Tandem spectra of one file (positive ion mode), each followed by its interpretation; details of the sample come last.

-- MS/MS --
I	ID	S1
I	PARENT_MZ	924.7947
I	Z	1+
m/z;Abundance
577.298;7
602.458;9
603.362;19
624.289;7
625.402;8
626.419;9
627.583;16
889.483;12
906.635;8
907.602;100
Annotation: Tentative composition C59H106NO6+. This scan alone may not settle the call. Some main peaks are unassigned, so the spectrum may be mixed. Observed at 1306 s.

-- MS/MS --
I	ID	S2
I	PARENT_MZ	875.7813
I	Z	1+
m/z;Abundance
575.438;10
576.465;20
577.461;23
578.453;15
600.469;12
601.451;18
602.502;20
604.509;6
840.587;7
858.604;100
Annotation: Tentative composition C55H104NO6+. What was isolated is the M+1 isotope of that ion. Observed at 1363 s.

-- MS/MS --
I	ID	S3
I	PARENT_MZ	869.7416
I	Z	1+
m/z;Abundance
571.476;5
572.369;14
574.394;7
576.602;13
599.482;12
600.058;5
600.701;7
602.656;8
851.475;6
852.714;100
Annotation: Tentative composition C55H98NO6+. What was isolated is the M+1 isotope of that ion. (p = 0.58). Observed at 1280 s.

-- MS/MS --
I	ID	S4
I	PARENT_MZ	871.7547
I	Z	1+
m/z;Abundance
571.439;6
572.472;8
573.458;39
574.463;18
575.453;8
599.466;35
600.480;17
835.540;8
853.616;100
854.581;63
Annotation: Tentative composition C55H100NO6+. What was isolated is the M+1 isotope of that ion. Observed at 1268 s.

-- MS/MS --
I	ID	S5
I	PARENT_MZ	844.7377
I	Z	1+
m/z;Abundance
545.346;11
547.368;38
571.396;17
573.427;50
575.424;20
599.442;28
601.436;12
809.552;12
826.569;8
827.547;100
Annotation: Tentative composition C53H98NO6+. This scan alone may not settle the call. Some main peaks are unassigned, so the spectrum may be mixed. Observed at 1299 s.

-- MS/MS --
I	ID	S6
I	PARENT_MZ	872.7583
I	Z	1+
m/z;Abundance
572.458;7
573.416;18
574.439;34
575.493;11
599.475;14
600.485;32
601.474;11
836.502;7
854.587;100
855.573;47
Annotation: Tentative composition C55H100NO6+. What was isolated is the M+2 isotope of that ion. Observed at 1273 s.

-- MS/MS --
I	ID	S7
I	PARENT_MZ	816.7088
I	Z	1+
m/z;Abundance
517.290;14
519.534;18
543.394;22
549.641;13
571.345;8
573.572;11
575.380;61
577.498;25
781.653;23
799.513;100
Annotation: Tentative composition C51H94NO6+. This scan alone may not settle the call. Some main peaks are unassigned, so the spectrum may be mixed. Observed at 1293 s.

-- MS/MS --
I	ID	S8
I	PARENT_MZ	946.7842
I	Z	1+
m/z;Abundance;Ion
311.161;12;
599.490;8;
601.447;100;C37H61O6+
603.467;4;C37H63O6+
625.393;9;
647.494;17;
649.469;12;
911.787;3;
929.553;41;
930.155;3;
Annotation: C61H104NO6+; most likely C61H100O6 as [M+NH4]+. No structure assigned. (p = 0.79). Observed at 1324 s.

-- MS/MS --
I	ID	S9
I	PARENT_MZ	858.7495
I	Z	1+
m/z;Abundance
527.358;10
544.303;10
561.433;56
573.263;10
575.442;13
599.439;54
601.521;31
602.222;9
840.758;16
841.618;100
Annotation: Tentative composition C54H100NO6+. Some main peaks are unassigned, so the spectrum may be mixed. Observed at 1323 s.

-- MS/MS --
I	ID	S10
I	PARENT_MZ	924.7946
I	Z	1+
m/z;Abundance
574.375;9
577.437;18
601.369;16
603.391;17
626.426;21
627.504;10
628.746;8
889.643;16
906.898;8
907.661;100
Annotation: Tentative composition C59H106NO6+. This scan alone may not settle the call. Some main peaks are unassigned, so the spectrum may be mixed. Observed at 1300 s.

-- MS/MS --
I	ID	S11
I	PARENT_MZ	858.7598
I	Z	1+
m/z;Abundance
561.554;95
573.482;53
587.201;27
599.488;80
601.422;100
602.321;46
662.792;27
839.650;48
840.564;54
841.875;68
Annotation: Tentative composition C54H100NO6+. Some main peaks are unassigned, so the spectrum may be mixed. Observed at 1328 s.

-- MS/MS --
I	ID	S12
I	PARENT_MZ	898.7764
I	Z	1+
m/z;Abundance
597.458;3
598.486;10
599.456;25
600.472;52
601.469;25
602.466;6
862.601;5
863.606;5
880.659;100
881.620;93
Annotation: Tentative composition C57H102NO6+. What was isolated is the M+2 isotope of that ion. Observed at 1278 s.

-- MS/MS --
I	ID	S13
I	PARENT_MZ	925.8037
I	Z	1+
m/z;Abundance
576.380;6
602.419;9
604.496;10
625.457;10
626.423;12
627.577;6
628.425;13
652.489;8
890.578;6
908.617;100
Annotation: Tentative composition C59H106NO6+. What was isolated is the M+1 isotope of that ion. Observed at 1365 s.

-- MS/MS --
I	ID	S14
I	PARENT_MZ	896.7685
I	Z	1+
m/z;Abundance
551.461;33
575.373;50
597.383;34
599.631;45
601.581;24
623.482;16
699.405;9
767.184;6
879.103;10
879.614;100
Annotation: Tentative composition C57H102NO6+. Some main peaks are unassigned, so the spectrum may be mixed. Observed at 1363 s.

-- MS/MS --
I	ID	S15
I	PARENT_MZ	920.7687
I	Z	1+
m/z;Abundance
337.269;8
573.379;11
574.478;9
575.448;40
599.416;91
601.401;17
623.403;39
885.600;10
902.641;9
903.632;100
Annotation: Tentative composition C59H102NO6+. Some main peaks are unassigned, so the spectrum may be mixed. Observed at 1280 s.

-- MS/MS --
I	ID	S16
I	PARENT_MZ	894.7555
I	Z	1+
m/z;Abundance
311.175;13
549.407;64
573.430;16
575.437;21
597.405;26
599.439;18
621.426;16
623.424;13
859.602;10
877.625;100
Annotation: Tentative composition C57H100NO6+. Some main peaks are unassigned, so the spectrum may be mixed. Observed at 1336 s.

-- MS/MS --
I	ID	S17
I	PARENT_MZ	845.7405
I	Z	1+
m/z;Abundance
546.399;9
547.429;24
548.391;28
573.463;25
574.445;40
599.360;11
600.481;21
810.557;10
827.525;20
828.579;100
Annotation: Tentative composition C53H98NO6+. What was isolated is the M+1 isotope of that ion. Observed at 1272 s.

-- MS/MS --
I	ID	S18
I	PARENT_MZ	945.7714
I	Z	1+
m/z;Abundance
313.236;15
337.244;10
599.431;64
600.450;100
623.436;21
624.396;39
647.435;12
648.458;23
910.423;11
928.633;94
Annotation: Tentative composition C61H102NO6+. What was isolated is the M+1 isotope of that ion. (p = 0.66). Observed at 1289 s.

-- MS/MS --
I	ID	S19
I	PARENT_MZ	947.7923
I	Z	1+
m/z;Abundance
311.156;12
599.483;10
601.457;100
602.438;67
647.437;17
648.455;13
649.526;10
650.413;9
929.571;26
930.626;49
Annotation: Tentative composition C61H104NO6+. What was isolated is the M+1 isotope of that ion. (p = 0.72). Observed at 1338 s.

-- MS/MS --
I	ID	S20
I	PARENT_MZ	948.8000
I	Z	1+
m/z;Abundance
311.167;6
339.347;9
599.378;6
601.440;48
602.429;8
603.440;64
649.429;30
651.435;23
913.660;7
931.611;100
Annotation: Tentative composition C61H106NO6+. This scan alone may not settle the call. Some main peaks are unassigned, so the spectrum may be mixed. Observed at 1354 s.

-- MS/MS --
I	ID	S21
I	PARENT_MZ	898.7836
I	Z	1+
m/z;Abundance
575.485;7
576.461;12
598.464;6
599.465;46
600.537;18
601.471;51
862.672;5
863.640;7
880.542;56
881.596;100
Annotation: Tentative composition C57H104NO6+. This scan alone may not settle the call. Some main peaks are unassigned, so the spectrum may be mixed. Observed at 1343 s.

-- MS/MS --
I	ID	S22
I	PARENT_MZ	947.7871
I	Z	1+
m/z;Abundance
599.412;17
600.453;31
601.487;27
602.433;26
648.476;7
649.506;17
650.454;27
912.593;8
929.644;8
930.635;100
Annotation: Tentative composition C61H104NO6+. What was isolated is the M+1 isotope of that ion. (p = 0.64). Observed at 1273 s.

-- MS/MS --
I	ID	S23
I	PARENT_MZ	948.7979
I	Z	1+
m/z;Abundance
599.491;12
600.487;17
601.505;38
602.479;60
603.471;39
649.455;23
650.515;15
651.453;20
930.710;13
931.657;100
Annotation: Tentative composition C61H106NO6+. This scan alone may not settle the call. Some main peaks are unassigned, so the spectrum may be mixed. Observed at 1287 s.

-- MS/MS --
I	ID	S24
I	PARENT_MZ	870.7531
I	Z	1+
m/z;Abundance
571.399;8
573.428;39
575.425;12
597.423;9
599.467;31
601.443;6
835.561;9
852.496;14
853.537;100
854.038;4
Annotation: Tentative composition C55H100NO6+. Some main peaks are unassigned, so the spectrum may be mixed. Observed at 1291 s.

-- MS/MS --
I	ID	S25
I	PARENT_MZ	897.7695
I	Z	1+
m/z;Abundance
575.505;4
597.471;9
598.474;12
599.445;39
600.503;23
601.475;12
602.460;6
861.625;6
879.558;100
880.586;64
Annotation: Tentative composition C57H102NO6+. What was isolated is the M+1 isotope of that ion. Observed at 1267 s.

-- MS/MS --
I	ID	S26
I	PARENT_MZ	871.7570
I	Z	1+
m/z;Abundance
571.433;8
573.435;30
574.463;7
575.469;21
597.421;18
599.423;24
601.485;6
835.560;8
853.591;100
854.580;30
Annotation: Tentative composition C59H99O4+. Some main peaks are unassigned, so the spectrum may be mixed. Observed at 1330 s.

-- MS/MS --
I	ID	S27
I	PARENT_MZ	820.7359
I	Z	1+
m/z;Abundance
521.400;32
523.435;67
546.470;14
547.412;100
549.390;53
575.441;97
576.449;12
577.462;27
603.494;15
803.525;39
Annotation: Tentative composition C51H98NO6+. This scan alone may not settle the call. Some main peaks are unassigned, so the spectrum may be mixed. Observed at 1327 s.

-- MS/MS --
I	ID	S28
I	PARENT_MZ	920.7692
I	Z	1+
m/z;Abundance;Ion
293.252;8;
311.271;10;C23H35+
337.235;5;C20H33O4+
573.398;5;
575.448;100;C39H59O3+
599.451;18;
601.625;5;C42H81O+
623.302;12;
647.417;21;
903.624;66;
Annotation: Tentative composition C59H102NO6+. Observed at 1347 s.

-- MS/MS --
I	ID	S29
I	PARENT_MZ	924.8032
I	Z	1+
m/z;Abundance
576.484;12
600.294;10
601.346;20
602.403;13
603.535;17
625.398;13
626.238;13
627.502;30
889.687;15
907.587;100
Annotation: Tentative composition C59H106NO6+. Some main peaks are unassigned, so the spectrum may be mixed. Observed at 1303 s.

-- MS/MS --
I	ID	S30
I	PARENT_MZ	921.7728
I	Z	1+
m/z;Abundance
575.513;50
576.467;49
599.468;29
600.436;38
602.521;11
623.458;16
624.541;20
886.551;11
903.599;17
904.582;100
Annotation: Tentative composition C59H102NO6+. What was isolated is the M+1 isotope of that ion. (p = 0.67). Observed at 1301 s.

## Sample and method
Organism or sample type: Mus musculus
MS platform: LTQ-FT Thermo Scientific
Preparation in this study: Lipid droplets isolated from mouse liver, lipids extracted, diluted 1:50 for TG and 1:3 for phospholipids; reverse-phase C18 UHPLC (Hypersil GOLD) with positive ESI on LTQ-FT Ultra.
Study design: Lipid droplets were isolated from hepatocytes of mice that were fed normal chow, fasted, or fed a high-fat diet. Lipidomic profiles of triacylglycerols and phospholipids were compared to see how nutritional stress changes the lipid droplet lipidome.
This injection: genotype: wild type; material: hepatocyte lipid droplets; method: phospholipid positive mode LC-MS, FT-ICR; treatment: fasted, normal chow diet
Dataset: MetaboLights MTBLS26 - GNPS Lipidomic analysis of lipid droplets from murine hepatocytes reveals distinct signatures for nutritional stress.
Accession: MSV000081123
